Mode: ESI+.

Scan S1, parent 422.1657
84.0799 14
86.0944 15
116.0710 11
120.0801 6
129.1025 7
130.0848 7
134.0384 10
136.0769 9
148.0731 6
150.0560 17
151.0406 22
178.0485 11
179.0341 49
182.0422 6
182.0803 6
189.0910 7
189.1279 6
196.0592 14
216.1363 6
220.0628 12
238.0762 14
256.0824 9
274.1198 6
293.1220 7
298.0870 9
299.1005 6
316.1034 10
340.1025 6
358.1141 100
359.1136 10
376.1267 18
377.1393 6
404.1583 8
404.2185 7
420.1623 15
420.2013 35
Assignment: Tentative composition C17H28NO11+. RT 2.2 min.
Assigned peaks: 404.1583: C17H26NO10+ loss of H2O; 376.1267: C15H22NO10+ loss of C2H6O; 358.1141: C15H20NO9+ loss of C2H8O2; 340.1025: C15H18NO8+ loss of C2H10O3; 316.1034: C13H18NO8+; 293.1220: C12H21O8+; 256.0824: C11H14NO6+; 189.1279: C13H17O+; 189.0910: C12H13O2+; 182.0803: C9H12NO3+; 179.0341: C9H7O4+; 151.0406: C8H7O3+; 150.0560: C8H8NO2+; 136.0769: C8H10NO+; 120.0801: C8H10N+; 116.0710: C5H10NO2+; 84.0799: C5H10N+

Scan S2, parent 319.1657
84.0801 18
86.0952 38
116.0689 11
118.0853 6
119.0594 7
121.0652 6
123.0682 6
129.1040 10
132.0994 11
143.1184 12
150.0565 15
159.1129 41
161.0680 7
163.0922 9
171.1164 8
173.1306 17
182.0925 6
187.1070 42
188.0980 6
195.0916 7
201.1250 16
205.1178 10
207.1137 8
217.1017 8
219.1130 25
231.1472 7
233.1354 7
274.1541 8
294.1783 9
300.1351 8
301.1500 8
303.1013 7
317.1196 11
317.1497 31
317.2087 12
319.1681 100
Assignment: Tentative composition C17H23N2O4+. RT 2.2 min.

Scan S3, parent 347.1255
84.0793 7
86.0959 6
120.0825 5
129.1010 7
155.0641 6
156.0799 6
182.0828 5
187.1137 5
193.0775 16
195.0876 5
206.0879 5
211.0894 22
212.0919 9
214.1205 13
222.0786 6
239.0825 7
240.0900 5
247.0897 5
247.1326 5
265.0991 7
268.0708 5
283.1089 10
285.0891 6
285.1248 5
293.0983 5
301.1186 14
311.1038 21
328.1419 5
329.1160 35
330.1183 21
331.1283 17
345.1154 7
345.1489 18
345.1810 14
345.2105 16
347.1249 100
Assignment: Tentative composition C17H19N2O6+. RT 2.2 min.

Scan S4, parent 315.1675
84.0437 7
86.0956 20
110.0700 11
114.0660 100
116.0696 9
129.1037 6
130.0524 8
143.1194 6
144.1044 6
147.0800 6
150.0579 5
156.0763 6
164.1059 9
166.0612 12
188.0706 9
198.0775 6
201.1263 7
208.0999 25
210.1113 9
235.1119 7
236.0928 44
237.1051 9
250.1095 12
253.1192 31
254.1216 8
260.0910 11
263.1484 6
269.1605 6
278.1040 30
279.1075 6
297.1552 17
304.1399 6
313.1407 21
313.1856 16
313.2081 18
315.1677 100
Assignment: Small ions: 143.1194 C7H15N2O+, 129.1037 C6H13N2O+, 116.0696 C5H10NO2+, 86.0956 C5H12N+. No formula scored well. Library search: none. RT 2.3 min.

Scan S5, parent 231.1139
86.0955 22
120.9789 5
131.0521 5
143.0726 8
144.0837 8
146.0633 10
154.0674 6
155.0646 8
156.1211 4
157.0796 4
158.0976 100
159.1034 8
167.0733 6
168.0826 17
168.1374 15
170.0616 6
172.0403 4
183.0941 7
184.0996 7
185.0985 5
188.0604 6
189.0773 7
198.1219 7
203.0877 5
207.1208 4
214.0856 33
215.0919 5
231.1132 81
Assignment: Ion C13H15N2O2+, likely [M+H]+ of C13H14N2O2; structure open. RT 2.3 min.
Ranked candidates for C13H14N2O2 [M+H]+: Tetrahydroharman-3-carboxylic acid, CC1NC(C(=O)O)Cc2c1[nH]c1ccccc21, p=0.32; not listed, p=0.68
Assigned peaks: 231.1132: C13H15N2O2+ precursor; 214.0856: C13H12NO2+ loss of NH3; 172.0403: C10H6NO2+ loss of C3H9N; 170.0616: C11H8NO+ loss of C2H7NO; 168.0826: C12H10N+ loss of CH5NO2; 158.0976: C11H12N+ loss of C2H3NO2

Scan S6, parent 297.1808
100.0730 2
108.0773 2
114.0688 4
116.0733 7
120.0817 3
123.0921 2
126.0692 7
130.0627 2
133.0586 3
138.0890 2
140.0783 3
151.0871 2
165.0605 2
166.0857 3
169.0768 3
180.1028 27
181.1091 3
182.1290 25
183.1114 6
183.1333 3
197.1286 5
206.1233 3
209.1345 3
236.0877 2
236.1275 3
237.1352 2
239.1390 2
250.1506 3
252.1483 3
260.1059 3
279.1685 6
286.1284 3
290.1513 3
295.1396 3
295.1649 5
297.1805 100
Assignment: Tentative composition C15H25N2O4+. This scan alone may not settle the call. RT 2.3 min.

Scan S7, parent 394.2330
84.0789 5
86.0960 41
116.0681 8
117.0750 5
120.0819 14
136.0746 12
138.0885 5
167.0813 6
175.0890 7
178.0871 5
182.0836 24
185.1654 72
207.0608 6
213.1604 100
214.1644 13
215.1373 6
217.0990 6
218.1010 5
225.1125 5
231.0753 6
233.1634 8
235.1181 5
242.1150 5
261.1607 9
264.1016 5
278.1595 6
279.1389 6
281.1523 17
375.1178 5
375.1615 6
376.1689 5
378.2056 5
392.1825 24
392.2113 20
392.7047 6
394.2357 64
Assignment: Ion C20H32N3O5+, likely [M+H]+ of C20H31N3O5; structure open. This scan alone may not settle the call. RT 2.3 min.
Assigned peaks: 394.2357: C20H32N3O5+ precursor; 378.2056: C19H28N3O5+ loss of CH4; 279.1389: C19H19O2+; 261.1607: C15H21N2O2+; 242.1150: C10H16N3O4+; 225.1125: C12H17O4+; 218.1010: C9H16NO5+; 217.0990: C12H13N2O2+; 213.1604: C11H21N2O2+; 185.1654: C10H21N2O+; 178.0871: C10H12NO2+; 167.0813: C8H11N2O2+; 138.0885: C3H12N3O3+; 120.0819: C8H10N+; 86.0960: C5H12N+

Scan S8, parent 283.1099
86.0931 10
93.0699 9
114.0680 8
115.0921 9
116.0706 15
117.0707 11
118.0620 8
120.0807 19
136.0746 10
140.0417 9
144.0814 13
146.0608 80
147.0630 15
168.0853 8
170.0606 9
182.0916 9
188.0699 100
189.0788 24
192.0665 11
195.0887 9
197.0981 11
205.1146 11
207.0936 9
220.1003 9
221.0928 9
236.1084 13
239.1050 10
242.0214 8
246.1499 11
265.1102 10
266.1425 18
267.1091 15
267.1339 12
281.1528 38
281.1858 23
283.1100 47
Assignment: Tentative composition C16H15N2O3+. This scan alone may not settle the call. RT 2.3 min.
Assigned peaks: 283.1100: C16H15N2O3+ precursor; 207.0936: C14H11N2+ loss of C2H4O3; 197.0981: C14H13O+ loss of C2H2N2O2; 192.0665: C10H10NO3+ loss of C6H5N; 188.0699: C11H10NO2+ loss of C5H5NO; 170.0606: C11H8NO+; 146.0608: C9H8NO+; 144.0814: C10H10N+; 120.0807: C8H10N+; 117.0707: C9H9+; 93.0699: C7H9+

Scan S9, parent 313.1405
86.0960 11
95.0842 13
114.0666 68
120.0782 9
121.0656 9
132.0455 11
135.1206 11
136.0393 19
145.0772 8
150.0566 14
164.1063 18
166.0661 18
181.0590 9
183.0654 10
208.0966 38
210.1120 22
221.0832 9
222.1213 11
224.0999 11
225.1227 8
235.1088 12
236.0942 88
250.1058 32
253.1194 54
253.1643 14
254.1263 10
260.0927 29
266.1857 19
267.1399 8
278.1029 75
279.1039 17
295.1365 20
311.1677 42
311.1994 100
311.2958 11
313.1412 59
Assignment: Tentative composition C14H21N2O6+. This scan alone may not settle the call. RT 2.3 min.
Assigned peaks: 313.1412: C14H21N2O6+ precursor; 278.1029: C14H16NO5+ loss of H2O + NH3; 260.0927: C14H14NO4+ loss of 2 H2O + NH3; 253.1194: C12H17N2O4+ loss of C2H4O2; 236.0942: C12H14NO4+ loss of C2H7NO2; 235.1088: C12H15N2O3+ loss of C2H6O3; 225.1227: C11H17N2O3+ loss of C3H4O3; 210.1120: C11H16NO3+; 208.0966: C11H14NO3+; 183.0654: C9H11O4+; 166.0661: C12H8N+; 164.1063: C10H14NO+; 150.0566: C8H8NO2+; 145.0772: C9H9N2+; 136.0393: C7H6NO2+; 132.0455: C8H6NO+; 121.0656: C8H9O+; 86.0960: C5H12N+

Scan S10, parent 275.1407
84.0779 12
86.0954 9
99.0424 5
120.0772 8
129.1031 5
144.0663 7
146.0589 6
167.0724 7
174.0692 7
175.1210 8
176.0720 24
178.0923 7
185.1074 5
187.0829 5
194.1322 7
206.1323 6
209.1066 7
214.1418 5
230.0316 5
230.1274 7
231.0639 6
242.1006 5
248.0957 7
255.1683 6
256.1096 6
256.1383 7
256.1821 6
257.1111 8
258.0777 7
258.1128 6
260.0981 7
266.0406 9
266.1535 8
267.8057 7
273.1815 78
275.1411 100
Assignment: Small ions: 144.0663 C6H10NO3+, 86.0954 C5H12N+. No formula scored well. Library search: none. RT 2.3 min.

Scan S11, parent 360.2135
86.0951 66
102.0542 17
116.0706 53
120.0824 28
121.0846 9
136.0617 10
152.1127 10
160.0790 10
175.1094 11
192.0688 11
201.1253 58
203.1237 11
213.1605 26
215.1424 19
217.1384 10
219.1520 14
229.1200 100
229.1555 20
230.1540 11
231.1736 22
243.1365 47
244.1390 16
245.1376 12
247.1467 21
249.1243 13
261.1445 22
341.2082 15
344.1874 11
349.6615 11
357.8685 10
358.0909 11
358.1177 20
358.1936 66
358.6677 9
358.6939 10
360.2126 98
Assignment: Tentative composition C16H30N3O6+. RT 2.4 min.
Ranked candidates for C16H29N3O6 [M+H]+: Ile-Glu-Val, CCC(C)C(N)C(=O)NC(CCC(=O)O)C(=O)NC(C(=O)O)C(C)C, p=0.09; Leu-Glu-Val, CC(C)CC(N)C(=O)NC(CCC(=O)O)C(=O)NC(C(=O)O)C(C)C, p=0.07; Glu-Val-Leu, CC(C)CC(NC(=O)C(NC(=O)C(N)CCC(=O)O)C(C)C)C(=O)O, p=0.05; Val-Glu-Ile, CCC(C)C(NC(=O)C(CCC(=O)O)NC(=O)C(N)C(C)C)C(=O)O, p=0.05; not listed, p=0.74
Assigned peaks: 360.2126: C16H30N3O6+ precursor; 261.1445: C11H21N2O5+ loss of C5H9NO; 249.1243: C13H17N2O3+; 247.1467: C14H19N2O2+; 230.1540: C15H20NO+; 229.1555: C11H21N2O3+; 229.1200: C10H17N2O4+; 213.1605: C11H21N2O2+; 201.1253: C9H17N2O3+; 175.1094: C7H15N2O3+; 136.0617: C4H10NO4+; 116.0706: C5H10NO2+; 102.0542: C4H8NO2+

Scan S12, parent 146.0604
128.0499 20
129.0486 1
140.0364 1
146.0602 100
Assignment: Ion formula C9H8NO+; adduct and structure open. This scan alone may not settle the call. RT 2.4 min.
Assigned peaks: 146.0602: C9H8NO+ precursor; 128.0499: C9H6N+ loss of H2O

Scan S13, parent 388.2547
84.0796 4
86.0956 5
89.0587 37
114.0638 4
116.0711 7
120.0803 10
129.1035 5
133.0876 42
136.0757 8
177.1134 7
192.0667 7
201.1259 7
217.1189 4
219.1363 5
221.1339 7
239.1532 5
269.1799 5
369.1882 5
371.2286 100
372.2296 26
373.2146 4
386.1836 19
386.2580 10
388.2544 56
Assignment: Ion formula C16H38NO9+; adduct and structure open. Class: Organooxygen compounds. This scan alone may not settle the call. RT 2.4 min.
Assigned peaks: 388.2544: C16H38NO9+ precursor; 371.2286: C16H35O9+ loss of NH3; 177.1134: C8H17O4+; 89.0587: C4H9O2+

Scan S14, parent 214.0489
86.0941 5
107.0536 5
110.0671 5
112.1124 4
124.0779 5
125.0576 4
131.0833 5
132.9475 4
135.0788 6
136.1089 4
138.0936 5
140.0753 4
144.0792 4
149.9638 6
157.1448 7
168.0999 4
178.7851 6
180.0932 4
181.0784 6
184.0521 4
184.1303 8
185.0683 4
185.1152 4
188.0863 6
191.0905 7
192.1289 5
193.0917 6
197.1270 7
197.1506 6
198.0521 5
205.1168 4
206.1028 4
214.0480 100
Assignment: Tentative composition C10H9NNaO3+. Another ion of the same compound would help confirm this. RT 2.4 min.

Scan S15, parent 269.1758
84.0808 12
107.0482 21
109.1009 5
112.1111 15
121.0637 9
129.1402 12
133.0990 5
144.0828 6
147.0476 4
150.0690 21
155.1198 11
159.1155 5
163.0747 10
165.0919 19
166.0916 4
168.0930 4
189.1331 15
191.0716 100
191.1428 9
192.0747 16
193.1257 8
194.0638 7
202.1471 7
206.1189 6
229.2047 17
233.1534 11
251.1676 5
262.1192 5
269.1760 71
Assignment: Precursor loses 2 H2O to 233.1534. Small ions: 129.1402 C7H17N2+, 112.1111 C7H14N+, 84.0808 C5H10N+. No formula scored well. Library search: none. RT 2.4 min.

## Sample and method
Organism or sample type: Mus musculus
MS platform: maXis
Study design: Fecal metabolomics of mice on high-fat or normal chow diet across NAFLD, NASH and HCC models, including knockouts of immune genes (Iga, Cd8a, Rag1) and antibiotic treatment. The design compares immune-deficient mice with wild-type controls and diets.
Time: 6 months
Treatment: normal chow diet
Genotype: Cd8a knockout
Material: feces
Strain: C57Bl/6
Method: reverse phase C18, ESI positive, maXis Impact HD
Antibiotics: none
Health: NASH, CD8KO
Extract: ethanol-water (9:1)
Project: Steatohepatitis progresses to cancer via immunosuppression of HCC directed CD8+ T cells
